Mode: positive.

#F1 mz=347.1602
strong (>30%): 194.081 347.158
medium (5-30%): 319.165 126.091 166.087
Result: Best ion formula, uncertain: C18H23N2O5+. Eluted at 12.6 min.
Peak assignments: 126.091 C7H12NO+; 166.087 C9H12NO2+; 194.081 C10H12NO3+; 319.165 C17H23N2O4+ (loss of CO); 347.158 C18H23N2O5+ precursor

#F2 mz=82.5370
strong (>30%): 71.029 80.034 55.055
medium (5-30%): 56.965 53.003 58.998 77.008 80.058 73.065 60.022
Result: No confident formula. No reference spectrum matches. Eluted at 12.6 min.

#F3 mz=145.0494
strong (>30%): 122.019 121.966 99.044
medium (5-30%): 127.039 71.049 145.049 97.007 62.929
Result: Composition C6H9O4+; not identified further. Possibly formed in the source. Some main peaks are unassigned, so the spectrum may be mixed. Eluted at 12.6 min.

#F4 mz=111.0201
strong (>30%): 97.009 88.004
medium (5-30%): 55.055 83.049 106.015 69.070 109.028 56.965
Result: Best ion formula, uncertain: C4H8KO+. Another ion of the same compound would help confirm this. Some main peaks are unassigned, so the spectrum may be mixed. Eluted at 12.6 min.

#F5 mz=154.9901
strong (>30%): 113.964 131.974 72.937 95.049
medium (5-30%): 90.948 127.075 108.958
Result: Reads as inorganic or metal-containing ion. Eluted at 12.7 min.

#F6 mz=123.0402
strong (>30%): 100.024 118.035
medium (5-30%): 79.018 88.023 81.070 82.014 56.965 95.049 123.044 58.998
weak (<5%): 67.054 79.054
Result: Reads as magnesium adduct ion (MgC4H7N2O+). Eluted at 12.7 min.

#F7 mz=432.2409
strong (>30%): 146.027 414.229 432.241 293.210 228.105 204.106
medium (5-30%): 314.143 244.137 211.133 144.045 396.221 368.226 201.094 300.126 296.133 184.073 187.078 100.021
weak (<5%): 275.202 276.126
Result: C21H38NO6S+; most likely C21H37NO6S as [M+H]+. No structure assigned. Eluted at 12.7 min.
Peak assignments: 100.021 C4H6NS+; 144.045 C9H6NO+; 146.027 C5H8NO2S+; 187.078 C9H15O2S+; 201.094 C10H17O2S+; 204.106 C9H18NO2S+; 211.133 C12H19O3+; 228.105 C11H18NO2S+; 244.137 C12H22NO2S+; 276.126 C12H22NO4S+; 293.210 C18H29O3+; 300.126 C14H22NO4S+; 368.226 C20H34NO3S+ (loss of CH2O2 + H2O); 396.221 C21H34NO4S+ (loss of 2 H2O); 414.229 C21H36NO5S+ (loss of H2O); 432.241 C21H38NO6S+ precursor

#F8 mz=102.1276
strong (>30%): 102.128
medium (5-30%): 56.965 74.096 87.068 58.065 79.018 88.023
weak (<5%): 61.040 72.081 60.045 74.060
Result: Best ion formula, uncertain: C6H16N+. Eluted at 12.7 min.

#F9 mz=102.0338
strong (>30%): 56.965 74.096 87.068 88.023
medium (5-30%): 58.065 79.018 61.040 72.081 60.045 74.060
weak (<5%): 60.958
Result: No confident formula. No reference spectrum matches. Eluted at 12.7 min.

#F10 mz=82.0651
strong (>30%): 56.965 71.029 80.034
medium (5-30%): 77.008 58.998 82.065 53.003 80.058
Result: Composition C5H8N+; not identified further. Another ion of the same compound would help confirm this. Some main peaks are unassigned, so the spectrum may be mixed. Eluted at 12.7 min.

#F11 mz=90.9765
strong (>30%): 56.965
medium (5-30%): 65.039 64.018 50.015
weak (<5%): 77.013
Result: No confident formula. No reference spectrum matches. Eluted at 12.7 min.

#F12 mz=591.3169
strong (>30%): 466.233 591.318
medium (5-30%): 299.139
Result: C33H43N4O6+; most likely C33H42N4O6 as [M+H]+. No structure assigned. Eluted at 12.7 min.
Peak assignments: 299.139 C17H19N2O3+; 466.233 C26H32N3O5+; 591.318 C33H43N4O6+ precursor
Possible structures for C33H42N4O6 [M+H]+ (probability): CC(CO)N1CC(C(=O)O)C(CN(C)C(=O)NC2CCCCC2)OCc2ccccc2-c2c(n(C)c3ccccc23)C1=O (in silico) (0.10); none of these (0.90)

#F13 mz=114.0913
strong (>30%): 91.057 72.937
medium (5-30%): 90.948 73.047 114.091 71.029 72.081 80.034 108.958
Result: Composition C6H12NO+; not identified further. Another ion of the same compound would help confirm this. Some main peaks are unassigned, so the spectrum may be mixed. Eluted at 12.7 min.

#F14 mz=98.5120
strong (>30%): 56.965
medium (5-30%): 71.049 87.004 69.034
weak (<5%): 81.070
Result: No confident formula. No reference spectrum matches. Eluted at 12.7 min.

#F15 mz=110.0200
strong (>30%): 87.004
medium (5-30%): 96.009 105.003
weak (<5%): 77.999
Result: Reads as magnesium adduct ion (MgC2H4N3O+). Eluted at 12.7 min.

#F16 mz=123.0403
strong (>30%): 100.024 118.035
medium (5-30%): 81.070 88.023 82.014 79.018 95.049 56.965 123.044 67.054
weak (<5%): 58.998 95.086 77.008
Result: Reads as magnesium adduct ion (MgC4H7N2O+). Eluted at 12.8 min.

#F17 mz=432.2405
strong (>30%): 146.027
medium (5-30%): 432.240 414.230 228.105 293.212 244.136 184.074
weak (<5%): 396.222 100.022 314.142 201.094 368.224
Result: C21H38NO6S+; most likely C21H37NO6S as [M+H]+. No structure assigned. A better scan would help confirm this. Eluted at 12.8 min.
Peak assignments: 100.022 C4H6NS+; 146.027 C5H8NO2S+; 201.094 C10H17O2S+; 228.105 C11H18NO2S+; 244.136 C12H22NO2S+; 314.142 C15H24NO4S+; 368.224 C20H34NO3S+ (loss of CH2O2 + H2O); 396.222 C21H34NO4S+ (loss of 2 H2O); 414.230 C21H36NO5S+ (loss of H2O); 432.240 C21H38NO6S+ precursor

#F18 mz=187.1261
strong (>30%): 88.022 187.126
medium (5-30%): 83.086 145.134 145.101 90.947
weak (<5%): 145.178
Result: [M+H]+ of C9H18N2S, probably 3-cyclohexyl-1,1-dimethylthiourea, CN(C)C(=S)NC1CCCCC1. Eluted at 12.8 min.
Peak assignments: 83.086 C6H11+ (piece *C1CCCCC1); 88.022 C3H6NS+ (loss of C6H13N); 187.126 C9H19N2S+ precursor
Possible structures for C9H18N2S [M+H]+ (probability): 3-cyclohexyl-1,1-dimethylthiourea, CN(C)C(=S)NC1CCCCC1 (0.74); none of these (0.26)

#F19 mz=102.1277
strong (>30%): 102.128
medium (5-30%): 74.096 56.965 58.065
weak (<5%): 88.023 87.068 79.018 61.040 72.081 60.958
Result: C6H16N+; most likely C6H15N as [M+H]+. No structure assigned. Eluted at 12.8 min.

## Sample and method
Species: Homo sapiens
Method: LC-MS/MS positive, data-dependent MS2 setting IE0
Treatment: vegan diet
Extract: lyophilized
Material: stool
Data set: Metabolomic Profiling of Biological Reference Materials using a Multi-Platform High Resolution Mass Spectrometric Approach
